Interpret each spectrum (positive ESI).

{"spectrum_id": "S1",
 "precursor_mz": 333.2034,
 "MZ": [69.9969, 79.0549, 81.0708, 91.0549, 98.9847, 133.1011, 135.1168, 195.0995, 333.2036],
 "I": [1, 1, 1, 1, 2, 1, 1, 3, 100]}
Tentative composition C18H30NaO4+. (p = 0.70). CE 27.5.
Peaks: 333.2036 C18H30NaO4+ (precursor); 195.0995 C9H16NaO3+ (loss of C9H14O); 135.1168 C10H15+ (loss of C8H15NaO4); 133.1011 C10H13+; 91.0549 C7H7+; 81.0708 C6H9+; 79.0549 C6H7+

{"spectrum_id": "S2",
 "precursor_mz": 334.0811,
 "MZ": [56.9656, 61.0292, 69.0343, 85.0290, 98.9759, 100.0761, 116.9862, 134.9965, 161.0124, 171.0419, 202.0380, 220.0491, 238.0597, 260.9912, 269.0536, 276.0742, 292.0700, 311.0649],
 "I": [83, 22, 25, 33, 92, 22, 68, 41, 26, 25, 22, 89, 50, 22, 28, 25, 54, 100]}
Reads as metal adduct ion. (p = 0.66). CE 27.5.

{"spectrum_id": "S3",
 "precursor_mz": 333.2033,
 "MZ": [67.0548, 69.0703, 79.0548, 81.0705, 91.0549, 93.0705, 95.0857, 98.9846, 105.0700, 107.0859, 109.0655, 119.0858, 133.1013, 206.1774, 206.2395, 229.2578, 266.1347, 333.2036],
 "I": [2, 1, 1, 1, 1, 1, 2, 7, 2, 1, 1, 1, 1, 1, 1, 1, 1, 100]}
Ion C18H30NaO4+, likely [M+Na]+ of C18H30O4; structure open. (p = 0.87). CE 27.5.
Peaks: 333.2036 C18H30NaO4+ (precursor); 133.1013 C10H13+; 119.0858 C9H11+; 109.0655 C7H9O+; 107.0859 C8H11+; 105.0700 C8H9+; 95.0857 C7H11+; 93.0705 C7H9+; 91.0549 C7H7+; 81.0705 C6H9+; 79.0548 C6H7+; 69.0703 C5H9+; 67.0548 C5H7+

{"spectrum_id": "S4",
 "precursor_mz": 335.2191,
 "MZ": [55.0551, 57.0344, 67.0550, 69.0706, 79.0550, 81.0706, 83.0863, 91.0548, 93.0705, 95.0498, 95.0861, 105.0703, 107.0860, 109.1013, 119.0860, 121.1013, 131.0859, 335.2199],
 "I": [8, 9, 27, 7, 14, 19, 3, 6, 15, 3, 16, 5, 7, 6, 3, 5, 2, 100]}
Ion C18H32NaO4+, likely [M+Na]+ of C18H32O4; structure open. (p = 0.75). CE 27.5.
Peaks: 335.2199 C18H32NaO4+ (precursor); 131.0859 C10H11+; 121.1013 C9H13+; 119.0860 C9H11+; 109.1013 C8H13+; 107.0860 C8H11+; 105.0703 C8H9+; 95.0861 C7H11+; 95.0498 C6H7O+; 93.0705 C7H9+; 91.0548 C7H7+; 83.0863 C6H11+; 81.0706 C6H9+; 79.0550 C6H7+; 69.0706 C5H9+; 67.0550 C5H7+; 57.0344 C3H5O+; 55.0551 C4H7+

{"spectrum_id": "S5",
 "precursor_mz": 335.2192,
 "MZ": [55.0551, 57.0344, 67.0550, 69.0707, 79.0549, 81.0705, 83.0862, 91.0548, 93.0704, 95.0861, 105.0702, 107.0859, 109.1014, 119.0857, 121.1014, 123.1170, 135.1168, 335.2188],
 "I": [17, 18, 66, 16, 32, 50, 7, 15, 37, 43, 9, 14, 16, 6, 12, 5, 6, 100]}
Ion C18H32NaO4+, likely [M+Na]+ of C18H32O4; structure open. (p = 0.76). CE 27.5.
Peaks: 335.2188 C18H32NaO4+ (precursor); 135.1168 C10H15+; 123.1170 C9H15+; 121.1014 C9H13+; 119.0857 C9H11+; 109.1014 C8H13+; 107.0859 C8H11+; 105.0702 C8H9+; 95.0861 C7H11+; 93.0704 C7H9+; 91.0548 C7H7+; 83.0862 C6H11+; 81.0705 C6H9+; 79.0549 C6H7+; 69.0707 C5H9+; 67.0550 C5H7+; 57.0344 C3H5O+; 55.0551 C4H7+

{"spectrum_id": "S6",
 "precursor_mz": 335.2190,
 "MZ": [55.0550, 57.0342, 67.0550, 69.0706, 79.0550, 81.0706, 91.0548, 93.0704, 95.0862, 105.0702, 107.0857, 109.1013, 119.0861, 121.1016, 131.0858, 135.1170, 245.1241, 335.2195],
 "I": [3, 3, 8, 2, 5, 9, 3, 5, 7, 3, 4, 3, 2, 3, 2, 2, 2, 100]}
Ion C18H32NaO4+, likely [M+Na]+ of C18H32O4; structure open. (p = 0.76). CE 27.5.
Peaks: 335.2195 C18H32NaO4+ (precursor); 135.1170 C10H15+; 131.0858 C10H11+; 121.1016 C9H13+; 119.0861 C9H11+; 109.1013 C8H13+; 107.0857 C8H11+; 105.0702 C8H9+; 95.0862 C7H11+; 93.0704 C7H9+; 91.0548 C7H7+; 81.0706 C6H9+; 79.0550 C6H7+; 69.0706 C5H9+; 67.0550 C5H7+; 57.0342 C3H5O+; 55.0550 C4H7+

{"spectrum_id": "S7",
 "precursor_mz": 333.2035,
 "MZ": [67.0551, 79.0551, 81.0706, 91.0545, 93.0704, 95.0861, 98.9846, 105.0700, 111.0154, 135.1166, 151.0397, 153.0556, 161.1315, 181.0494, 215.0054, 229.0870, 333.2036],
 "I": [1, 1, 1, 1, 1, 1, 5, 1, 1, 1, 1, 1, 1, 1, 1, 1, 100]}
Tentative composition C18H30NaO4+. The call may need more than this one scan. (p = 0.77). CE 27.5.
Peaks: 333.2036 C18H30NaO4+ (precursor); 153.0556 C8H9O3+ (loss of C10H21NaO); 151.0397 C8H7O3+ (loss of C10H23NaO); 135.1166 C10H15+ (loss of C8H15NaO4); 105.0700 C8H9+; 95.0861 C7H11+; 93.0704 C7H9+; 91.0545 C7H7+; 81.0706 C6H9+; 79.0551 C6H7+; 67.0551 C5H7+

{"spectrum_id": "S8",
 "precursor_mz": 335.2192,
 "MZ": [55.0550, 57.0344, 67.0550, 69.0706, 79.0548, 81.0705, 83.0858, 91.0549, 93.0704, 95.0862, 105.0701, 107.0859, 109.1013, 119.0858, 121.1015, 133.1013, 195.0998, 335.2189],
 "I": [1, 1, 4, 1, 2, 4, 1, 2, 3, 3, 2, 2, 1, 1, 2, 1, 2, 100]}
Ion C18H32NaO4+, likely [M+Na]+ of C18H32O4; structure open. (p = 0.75). CE 27.5.
Peaks: 335.2189 C18H32NaO4+ (precursor); 195.0998 C9H16NaO3+ (loss of C9H16O); 133.1013 C10H13+; 121.1015 C9H13+; 119.0858 C9H11+; 109.1013 C8H13+; 107.0859 C8H11+; 105.0701 C8H9+; 95.0862 C7H11+; 93.0704 C7H9+; 91.0549 C7H7+; 83.0858 C6H11+; 81.0705 C6H9+; 79.0548 C6H7+; 69.0706 C5H9+; 67.0550 C5H7+; 57.0344 C3H5O+; 55.0550 C4H7+

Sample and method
Study organism: Indigofera bungeana
Acquired on: Q Exactive
Dataset: Reference metabolome of Indigofera bungeana, several tissues, redundant spectra removed
